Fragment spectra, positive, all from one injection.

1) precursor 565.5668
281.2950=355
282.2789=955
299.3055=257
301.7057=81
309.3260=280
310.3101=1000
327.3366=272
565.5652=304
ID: The ion is C36H73N2O2+. Class: Fatty Acyls. Retention 13.3 min.
Peak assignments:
  m/z 281.2950 C18H37N2+
  m/z 282.2789 C18H36NO+
  m/z 299.3055 C18H39N2O+
  m/z 565.5652 C36H73N2O2+ (precursor)

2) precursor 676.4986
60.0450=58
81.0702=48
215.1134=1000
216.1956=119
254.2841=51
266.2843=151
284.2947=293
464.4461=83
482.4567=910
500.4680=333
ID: Likely formula C36H69NO10 ([M+H]+, ion C36H70NO10+). This scan alone may not settle the call. Retention 13.4 min.
Peak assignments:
  m/z 60.0450 C2H6NO+
  m/z 81.0702 C6H9+
  m/z 216.1956 C12H26NO2+
  m/z 254.2841 C17H36N+
  m/z 266.2843 C18H36N+
  m/z 284.2947 C18H38NO+
  m/z 464.4461 C30H58NO2+
  m/z 482.4567 C30H60NO3+
  m/z 500.4680 C30H62NO4+
Structure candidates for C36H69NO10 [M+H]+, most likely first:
  CCCCCCCCCCCCCCCC(O)C(COC1OC(C(=O)O)C(O)C(O)C1O)NC(=O)C(O)CCCCCCCCCC (in silico): 17%
  other: 83%

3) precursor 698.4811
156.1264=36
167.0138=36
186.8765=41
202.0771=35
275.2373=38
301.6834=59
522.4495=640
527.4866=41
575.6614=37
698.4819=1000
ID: Likely formula C36H69NO10 ([M+Na]+, ion C36H69NNaO10+). Another ion of the same compound would help confirm this. Retention 13.0 min.
Peak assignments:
  m/z 275.2373 C19H31O+
  m/z 522.4495 C30H61NNaO4+
  m/z 698.4819 C36H69NNaO10+ (precursor)

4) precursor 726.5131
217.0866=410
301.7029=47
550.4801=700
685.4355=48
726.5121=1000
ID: Likely formula C38H73NO10 ([M+Na]+, ion C38H73NNaO10+). This scan alone may not settle the call. Retention 13.4 min.
Peak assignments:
  m/z 217.0866 C13H13O3+
  m/z 550.4801 C32H65NNaO4+
  m/z 726.5121 C38H73NNaO10+ (precursor)
Structure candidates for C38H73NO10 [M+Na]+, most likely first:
  Alpha-Galactouronosylceramide II, CCCCCCCCCCCCCCCC(O)C(COC1OC(C(=O)O)C(O)C(O)C1O)NC(=O)C(O)CCCCCCCCCCCC: 28%
  CCCCCCCCCCCCCCC(O)C(O)C(COC1OC(C(=O)O)C(O)C(O)C1O)NC(=O)CCCCCCCCCCCCC (in silico): 5%
  other: 67%

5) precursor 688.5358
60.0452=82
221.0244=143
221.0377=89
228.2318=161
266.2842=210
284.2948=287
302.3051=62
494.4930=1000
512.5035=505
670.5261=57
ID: Likely alpha-glucuronyl ceramide, CCCCCCCCCCCCCCCC(O)C(COC1OC(C(=O)O)C(O)C(O)C1O)NC(=O)CCCCCCCCCCCCC or a close isomer (C38H73NO9, [M+H]+). Class: Sphingolipids. Retention 13.3 min.
Peak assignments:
  m/z 60.0452 C2H6NO+
  m/z 228.2318 C14H30NO+
  m/z 266.2842 C18H36N+
  m/z 284.2948 C18H38NO+
  m/z 302.3051 C18H40NO2+
  m/z 494.4930 C32H64NO2+
  m/z 512.5035 C32H66NO3+
  m/z 670.5261 C38H72NO8+ loss of H2O
Structure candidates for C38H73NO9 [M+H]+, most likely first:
  alpha-glucuronyl ceramide, CCCCCCCCCCCCCCCC(O)C(COC1OC(C(=O)O)C(O)C(O)C1O)NC(=O)CCCCCCCCCCCCC: 74%
  other: 26%

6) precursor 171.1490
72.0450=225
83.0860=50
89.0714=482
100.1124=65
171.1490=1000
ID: Likely formula C9H18N2O ([M+H]+, ion C9H19N2O+). Retention 13.1 min.
Peak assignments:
  m/z 72.0450 C3H6NO+ loss of C6H13N
  m/z 83.0860 C6H11+ loss of C3H8N2O
  m/z 89.0714 C3H9N2O+ loss of C6H10
  m/z 100.1124 C6H14N+ loss of C3H5NO
  m/z 171.1490 C9H19N2O+ (precursor)
Structure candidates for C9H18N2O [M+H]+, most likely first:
  3-Cyclohexyl-1,1-dimethylurea, CN(C)C(=O)NC1CCCCC1: 28%
  other: 72%

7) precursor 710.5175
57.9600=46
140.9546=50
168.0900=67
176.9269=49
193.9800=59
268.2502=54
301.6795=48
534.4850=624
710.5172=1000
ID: The ion is C38H73NNaO9+. Another ion of the same compound would help confirm this. Retention 13.3 min.

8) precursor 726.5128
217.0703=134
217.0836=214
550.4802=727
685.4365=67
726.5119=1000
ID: Likely formula C38H73NO10 ([M+Na]+, ion C38H73NNaO10+). Class: Sphingolipids. This scan alone may not settle the call. Retention 13.3 min.
Peak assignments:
  m/z 217.0703 C9H13O6+
  m/z 550.4802 C32H65NNaO4+
  m/z 726.5119 C38H73NNaO10+ (precursor)
Structure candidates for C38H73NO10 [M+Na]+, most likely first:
  Alpha-Galactouronosylceramide II, CCCCCCCCCCCCCCCC(O)C(COC1OC(C(=O)O)C(O)C(O)C1O)NC(=O)C(O)CCCCCCCCCCCC: 28%
  CCCCCCCCCCCCCCC(O)C(O)C(COC1OC(C(=O)O)C(O)C(O)C1O)NC(=O)CCCCCCCCCCCCC (in silico): 5%
  other: 67%

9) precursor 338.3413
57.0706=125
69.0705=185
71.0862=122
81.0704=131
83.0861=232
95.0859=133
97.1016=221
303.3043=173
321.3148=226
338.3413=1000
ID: Likely formula C22H43NO ([M+H]+, ion C22H44NO+). Retention 13.1 min.
Peak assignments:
  m/z 57.0706 C4H9+
  m/z 69.0705 C5H9+
  m/z 71.0862 C5H11+
  m/z 81.0704 C6H9+
  m/z 83.0861 C6H11+
  m/z 95.0859 C7H11+
  m/z 97.1016 C7H13+
  m/z 338.3413 C22H44NO+ (precursor)

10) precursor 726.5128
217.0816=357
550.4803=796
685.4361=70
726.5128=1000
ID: Likely formula C38H73NO10 ([M+Na]+, ion C38H73NNaO10+). Class: Sphingolipids. This scan alone may not settle the call. Retention 13.2 min.
Peak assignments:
  m/z 550.4803 C32H65NNaO4+
  m/z 726.5128 C38H73NNaO10+ (precursor)
Structure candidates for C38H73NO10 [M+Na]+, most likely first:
  Alpha-Galactouronosylceramide II, CCCCCCCCCCCCCCCC(O)C(COC1OC(C(=O)O)C(O)C(O)C1O)NC(=O)C(O)CCCCCCCCCCCC: 28%
  CCCCCCCCCCCCCCC(O)C(O)C(COC1OC(C(=O)O)C(O)C(O)C1O)NC(=O)CCCCCCCCCCCCC (in silico): 5%
  other: 67%

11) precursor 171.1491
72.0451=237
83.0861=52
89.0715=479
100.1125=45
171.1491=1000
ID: Likely formula C9H18N2O ([M+H]+, ion C9H19N2O+). Retention 13.2 min.
Peak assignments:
  m/z 72.0451 C3H6NO+ loss of C6H13N
  m/z 83.0861 C6H11+ loss of C3H8N2O
  m/z 89.0715 C3H9N2O+ loss of C6H10
  m/z 100.1125 C6H14N+ loss of C3H5NO
  m/z 171.1491 C9H19N2O+ (precursor)
Structure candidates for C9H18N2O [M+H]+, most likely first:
  3-Cyclohexyl-1,1-dimethylurea, CN(C)C(=O)NC1CCCCC1: 28%
  other: 72%

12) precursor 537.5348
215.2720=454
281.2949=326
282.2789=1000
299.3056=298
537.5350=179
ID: Likely N-[2-(hexadecanoylamino)ethyl]hexadecanamide, CCCCCCCCCCCCCCCC(=O)NCCNC(=O)CCCCCCCCCCCCCCC or a close isomer (C34H68N2O2, [M+H]+). Class: Fatty Acyls. Retention 13.1 min.
Peak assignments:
  m/z 281.2949 C18H37N2+
  m/z 282.2789 C18H36NO+
  m/z 299.3056 C18H39N2O+
  m/z 537.5350 C34H69N2O2+ (precursor)
Structure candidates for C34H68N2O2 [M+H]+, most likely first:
  N-[2-(hexadecanoylamino)ethyl]hexadecanamide, CCCCCCCCCCCCCCCC(=O)NCCNC(=O)CCCCCCCCCCCCCCC: 71%
  2-hexyl-N-[2-(2-hexyldecanoylamino)ethyl]decanamide, CCCCCCCCC(CCCCCC)C(=O)NCCNC(=O)C(CCCCCC)CCCCCCCC: 4%
  other: 25%

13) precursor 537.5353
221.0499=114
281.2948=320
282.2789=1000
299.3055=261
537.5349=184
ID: Likely N-[2-(hexadecanoylamino)ethyl]hexadecanamide, CCCCCCCCCCCCCCCC(=O)NCCNC(=O)CCCCCCCCCCCCCCC or a close isomer (C34H68N2O2, [M+H]+). Class: Fatty Acyls. Retention 13.3 min.
Peak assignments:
  m/z 281.2948 C18H37N2+
  m/z 282.2789 C18H36NO+
  m/z 299.3055 C18H39N2O+
  m/z 537.5349 C34H69N2O2+ (precursor)
Structure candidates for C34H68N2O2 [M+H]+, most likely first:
  N-[2-(hexadecanoylamino)ethyl]hexadecanamide, CCCCCCCCCCCCCCCC(=O)NCCNC(=O)CCCCCCCCCCCCCCC: 72%
  2-hexyl-N-[2-(2-hexyldecanoylamino)ethyl]decanamide, CCCCCCCCC(CCCCCC)C(=O)NCCNC(=O)C(CCCCCC)CCCCCCCC: 4%
  other: 24%

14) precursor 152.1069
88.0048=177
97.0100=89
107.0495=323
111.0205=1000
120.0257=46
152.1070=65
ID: Tentative composition C9H14NO+. Some main peaks are unassigned, so the spectrum may be mixed. Retention 13.2 min.

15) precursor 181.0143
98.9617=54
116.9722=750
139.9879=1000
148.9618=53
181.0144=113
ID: Likely inorganic or metal-containing ion. Retention 13.4 min.

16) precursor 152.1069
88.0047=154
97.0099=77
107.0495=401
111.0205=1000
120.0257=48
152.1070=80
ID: Tentative composition C9H14NO+. Some main peaks are unassigned, so the spectrum may be mixed. Retention 13.3 min.

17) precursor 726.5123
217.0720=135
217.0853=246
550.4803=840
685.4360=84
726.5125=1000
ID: Likely formula C38H73NO10 ([M+Na]+, ion C38H73NNaO10+). Class: Sphingolipids. This scan alone may not settle the call. Retention 13.1 min.
Peak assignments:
  m/z 217.0720 C9H13O6+
  m/z 550.4803 C32H65NNaO4+
  m/z 726.5125 C38H73NNaO10+ (precursor)
Structure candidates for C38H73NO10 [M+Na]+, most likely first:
  Alpha-Galactouronosylceramide II, CCCCCCCCCCCCCCCC(O)C(COC1OC(C(=O)O)C(O)C(O)C1O)NC(=O)C(O)CCCCCCCCCCCC: 28%
  CCCCCCCCCCCCCCC(O)C(O)C(COC1OC(C(=O)O)C(O)C(O)C1O)NC(=O)CCCCCCCCCCCCC (in silico): 5%
  other: 67%

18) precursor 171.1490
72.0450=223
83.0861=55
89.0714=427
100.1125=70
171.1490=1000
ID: Likely formula C9H18N2O ([M+H]+, ion C9H19N2O+). Retention 13.4 min.
Peak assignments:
  m/z 72.0450 C3H6NO+ loss of C6H13N
  m/z 83.0861 C6H11+ loss of C3H8N2O
  m/z 89.0714 C3H9N2O+ loss of C6H10
  m/z 100.1125 C6H14N+ loss of C3H5NO
  m/z 171.1490 C9H19N2O+ (precursor)
Structure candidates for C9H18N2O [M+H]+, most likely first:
  3-Cyclohexyl-1,1-dimethylurea, CN(C)C(=O)NC1CCCCC1: 28%
  other: 72%

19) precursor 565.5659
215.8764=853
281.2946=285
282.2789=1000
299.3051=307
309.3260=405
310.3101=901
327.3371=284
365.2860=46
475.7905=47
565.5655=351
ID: [M+H]+ of C36H72N2O2; a weak lead is N-[2-(hexadecanoylamino)ethyl]octadecanamide, CCCCCCCCCCCCCCCCCC(=O)NCCNC(=O)CCCCCCCCCCCCCCC or something close to it. Retention 13.1 min.

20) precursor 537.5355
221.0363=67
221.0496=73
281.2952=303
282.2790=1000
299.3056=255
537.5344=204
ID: Likely N-[2-(hexadecanoylamino)ethyl]hexadecanamide, CCCCCCCCCCCCCCCC(=O)NCCNC(=O)CCCCCCCCCCCCCCC or a close isomer (C34H68N2O2, [M+H]+). Class: Fatty Acyls. Retention 13.2 min.
Peak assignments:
  m/z 281.2952 C18H37N2+
  m/z 282.2790 C18H36NO+
  m/z 299.3056 C18H39N2O+
  m/z 537.5344 C34H69N2O2+ (precursor)
Structure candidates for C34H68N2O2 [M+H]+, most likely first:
  N-[2-(hexadecanoylamino)ethyl]hexadecanamide, CCCCCCCCCCCCCCCC(=O)NCCNC(=O)CCCCCCCCCCCCCCC: 72%
  2-hexyl-N-[2-(2-hexyldecanoylamino)ethyl]decanamide, CCCCCCCCC(CCCCCC)C(=O)NCCNC(=O)C(CCCCCC)CCCCCCCC: 4%
  other: 24%

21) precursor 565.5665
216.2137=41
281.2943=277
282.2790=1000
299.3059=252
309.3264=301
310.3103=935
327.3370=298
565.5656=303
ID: Likely N-[2-(hexadecanoylamino)ethyl]octadecanamide, CCCCCCCCCCCCCCCCCC(=O)NCCNC(=O)CCCCCCCCCCCCCCC or a close isomer (C36H72N2O2, [M+H]+). Class: Fatty Acyls. Retention 13.2 min.
Peak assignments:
  m/z 282.2790 C18H36NO+
  m/z 299.3059 C18H39N2O+
  m/z 309.3264 C20H41N2+
  m/z 310.3103 C20H40NO+
  m/z 327.3370 C20H43N2O+
  m/z 565.5656 C36H73N2O2+ (precursor)
Structure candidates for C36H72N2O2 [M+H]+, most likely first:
  N-[2-(hexadecanoylamino)ethyl]octadecanamide, CCCCCCCCCCCCCCCCCC(=O)NCCNC(=O)CCCCCCCCCCCCCCC: 73%
  other: 27%

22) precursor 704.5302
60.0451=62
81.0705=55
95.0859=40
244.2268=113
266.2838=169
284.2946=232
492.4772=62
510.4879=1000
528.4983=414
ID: [M+H]+ of C38H73NO10; a weak lead is Alpha-Galactouronosylceramide II, CCCCCCCCCCCCCCCC(O)C(COC1OC(C(=O)O)C(O)C(O)C1O)NC(=O)C(O)CCCCCCCCCCCC or something close to it. Class: Sphingolipids. Retention 13.1 min.
Peak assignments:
  m/z 60.0451 C2H6NO+
  m/z 81.0705 C6H9+
  m/z 95.0859 C7H11+
  m/z 244.2268 C14H30NO2+
  m/z 266.2838 C18H36N+
  m/z 284.2946 C18H38NO+
  m/z 492.4772 C32H62NO2+
  m/z 510.4879 C32H64NO3+
  m/z 528.4983 C32H66NO4+
Structure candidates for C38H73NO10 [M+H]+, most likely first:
  Alpha-Galactouronosylceramide II, CCCCCCCCCCCCCCCC(O)C(COC1OC(C(=O)O)C(O)C(O)C1O)NC(=O)C(O)CCCCCCCCCCCC: 70%
  other: 30%

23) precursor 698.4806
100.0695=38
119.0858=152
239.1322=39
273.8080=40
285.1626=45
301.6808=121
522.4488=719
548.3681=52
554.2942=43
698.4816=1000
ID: Likely formula C36H69NO10 ([M+Na]+, ion C36H69NNaO10+). Another ion of the same compound would help confirm this. Retention 13.2 min.
Peak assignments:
  m/z 119.0858 C9H11+
  m/z 522.4488 C30H61NNaO4+
  m/z 698.4816 C36H69NNaO10+ (precursor)

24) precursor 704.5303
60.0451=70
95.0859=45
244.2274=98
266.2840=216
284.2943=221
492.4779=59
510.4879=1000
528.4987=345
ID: [M+H]+ of C38H73NO10; a weak lead is Alpha-Galactouronosylceramide II, CCCCCCCCCCCCCCCC(O)C(COC1OC(C(=O)O)C(O)C(O)C1O)NC(=O)C(O)CCCCCCCCCCCC or something close to it. Retention 13.4 min.
Peak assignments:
  m/z 60.0451 C2H6NO+
  m/z 95.0859 C7H11+
  m/z 244.2274 C14H30NO2+
  m/z 266.2840 C18H36N+
  m/z 492.4779 C32H62NO2+
  m/z 510.4879 C32H64NO3+
  m/z 528.4987 C32H66NO4+
Structure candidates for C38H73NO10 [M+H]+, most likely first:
  Alpha-Galactouronosylceramide II, CCCCCCCCCCCCCCCC(O)C(COC1OC(C(=O)O)C(O)C(O)C1O)NC(=O)C(O)CCCCCCCCCCCC: 70%
  other: 30%

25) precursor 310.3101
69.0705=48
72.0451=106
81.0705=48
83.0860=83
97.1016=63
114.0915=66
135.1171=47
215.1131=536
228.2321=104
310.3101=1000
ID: The ion is C20H40NO+. May be an in-source fragment. Retention 13.2 min.

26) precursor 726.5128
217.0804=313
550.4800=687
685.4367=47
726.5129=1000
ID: Tentative composition C38H73NNaO10+. This scan alone may not settle the call. Retention 13.0 min.

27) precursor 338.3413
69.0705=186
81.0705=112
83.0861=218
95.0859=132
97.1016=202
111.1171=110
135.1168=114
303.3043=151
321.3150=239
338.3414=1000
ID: Likely formula C22H43NO ([M+H]+, ion C22H44NO+). Class: Fatty Acyls. Retention 13.3 min.
Peak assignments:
  m/z 69.0705 C5H9+
  m/z 81.0705 C6H9+
  m/z 83.0861 C6H11+
  m/z 95.0859 C7H11+
  m/z 97.1016 C7H13+
  m/z 111.1171 C8H15+
  m/z 135.1168 C10H15+
  m/z 321.3150 C22H41O+ loss of NH3
  m/z 338.3414 C22H44NO+ (precursor)

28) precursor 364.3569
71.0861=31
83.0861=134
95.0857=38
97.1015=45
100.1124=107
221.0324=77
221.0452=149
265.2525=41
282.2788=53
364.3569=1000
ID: The ion is C24H46NO+. This scan alone may not settle the call. Retention 13.1 min.
Peak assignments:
  m/z 71.0861 C5H11+
  m/z 83.0861 C6H11+
  m/z 95.0857 C7H11+
  m/z 97.1015 C7H13+
  m/z 100.1124 C6H14N+
  m/z 265.2525 C18H33O+ loss of C6H13N
  m/z 282.2788 C18H36NO+ loss of C6H10
  m/z 364.3569 C24H46NO+ (precursor)

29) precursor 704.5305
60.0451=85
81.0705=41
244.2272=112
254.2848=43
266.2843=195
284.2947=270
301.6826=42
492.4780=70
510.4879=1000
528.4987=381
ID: [M+H]+ of C38H73NO10; a weak lead is Alpha-Galactouronosylceramide II, CCCCCCCCCCCCCCCC(O)C(COC1OC(C(=O)O)C(O)C(O)C1O)NC(=O)C(O)CCCCCCCCCCCC or something close to it. Class: Sphingolipids. Retention 13.2 min.
Peak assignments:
  m/z 60.0451 C2H6NO+
  m/z 81.0705 C6H9+
  m/z 244.2272 C14H30NO2+
  m/z 254.2848 C17H36N+
  m/z 266.2843 C18H36N+
  m/z 284.2947 C18H38NO+
  m/z 492.4780 C32H62NO2+
  m/z 510.4879 C32H64NO3+
  m/z 528.4987 C32H66NO4+
Structure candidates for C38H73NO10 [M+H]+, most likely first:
  Alpha-Galactouronosylceramide II, CCCCCCCCCCCCCCCC(O)C(COC1OC(C(=O)O)C(O)C(O)C1O)NC(=O)C(O)CCCCCCCCCCCC: 69%
  other: 31%

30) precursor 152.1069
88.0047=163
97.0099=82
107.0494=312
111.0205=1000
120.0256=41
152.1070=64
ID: Tentative composition C9H14NO+. Some main peaks are unassigned, so the spectrum may be mixed. Retention 13.1 min.

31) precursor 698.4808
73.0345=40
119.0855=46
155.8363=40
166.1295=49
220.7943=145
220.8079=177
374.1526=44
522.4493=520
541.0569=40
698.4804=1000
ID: Likely formula C36H69NO10 ([M+Na]+, ion C36H69NNaO10+). Another ion of the same compound would help confirm this. Retention 13.4 min.
Peak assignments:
  m/z 119.0855 C9H11+
  m/z 522.4493 C30H61NNaO4+
  m/z 698.4804 C36H69NNaO10+ (precursor)

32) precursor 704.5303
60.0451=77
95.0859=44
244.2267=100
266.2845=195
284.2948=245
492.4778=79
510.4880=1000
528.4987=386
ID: [M+H]+ of C38H73NO10; a weak lead is Alpha-Galactouronosylceramide II, CCCCCCCCCCCCCCCC(O)C(COC1OC(C(=O)O)C(O)C(O)C1O)NC(=O)C(O)CCCCCCCCCCCC or something close to it. Class: Sphingolipids. Retention 13.0 min.
Peak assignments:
  m/z 60.0451 C2H6NO+
  m/z 95.0859 C7H11+
  m/z 244.2267 C14H30NO2+
  m/z 266.2845 C18H36N+
  m/z 284.2948 C18H38NO+
  m/z 492.4778 C32H62NO2+
  m/z 510.4880 C32H64NO3+
  m/z 528.4987 C32H66NO4+
Structure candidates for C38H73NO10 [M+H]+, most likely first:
  Alpha-Galactouronosylceramide II, CCCCCCCCCCCCCCCC(O)C(COC1OC(C(=O)O)C(O)C(O)C1O)NC(=O)C(O)CCCCCCCCCCCC: 69%
  other: 31%

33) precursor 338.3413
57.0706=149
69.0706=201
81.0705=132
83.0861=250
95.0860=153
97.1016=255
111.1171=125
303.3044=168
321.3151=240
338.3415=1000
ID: Likely formula C22H43NO ([M+H]+, ion C22H44NO+). Class: Fatty Acyls. Retention 13.2 min.
Peak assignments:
  m/z 57.0706 C4H9+
  m/z 69.0706 C5H9+
  m/z 81.0705 C6H9+
  m/z 83.0861 C6H11+
  m/z 95.0860 C7H11+
  m/z 97.1016 C7H13+
  m/z 111.1171 C8H15+
  m/z 303.3044 C22H39+ loss of H2O + NH3
  m/z 321.3151 C22H41O+ loss of NH3
  m/z 338.3415 C22H44NO+ (precursor)

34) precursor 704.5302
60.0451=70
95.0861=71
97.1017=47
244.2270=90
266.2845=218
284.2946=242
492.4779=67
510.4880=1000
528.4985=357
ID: [M+H]+ of C38H73NO10; a weak lead is Alpha-Galactouronosylceramide II, CCCCCCCCCCCCCCCC(O)C(COC1OC(C(=O)O)C(O)C(O)C1O)NC(=O)C(O)CCCCCCCCCCCC or something close to it. Retention 13.3 min.
Peak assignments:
  m/z 60.0451 C2H6NO+
  m/z 95.0861 C7H11+
  m/z 97.1017 C7H13+
  m/z 244.2270 C14H30NO2+
  m/z 266.2845 C18H36N+
  m/z 284.2946 C18H38NO+
  m/z 492.4779 C32H62NO2+
  m/z 510.4880 C32H64NO3+
  m/z 528.4985 C32H66NO4+
Structure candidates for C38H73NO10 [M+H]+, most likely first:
  Alpha-Galactouronosylceramide II, CCCCCCCCCCCCCCCC(O)C(COC1OC(C(=O)O)C(O)C(O)C1O)NC(=O)C(O)CCCCCCCCCCCC: 70%
  other: 30%

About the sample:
Source given for the study: environmental samples
Extract: PPL solid-phase extraction
Material: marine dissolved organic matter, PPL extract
Method: laboratory 8
Study: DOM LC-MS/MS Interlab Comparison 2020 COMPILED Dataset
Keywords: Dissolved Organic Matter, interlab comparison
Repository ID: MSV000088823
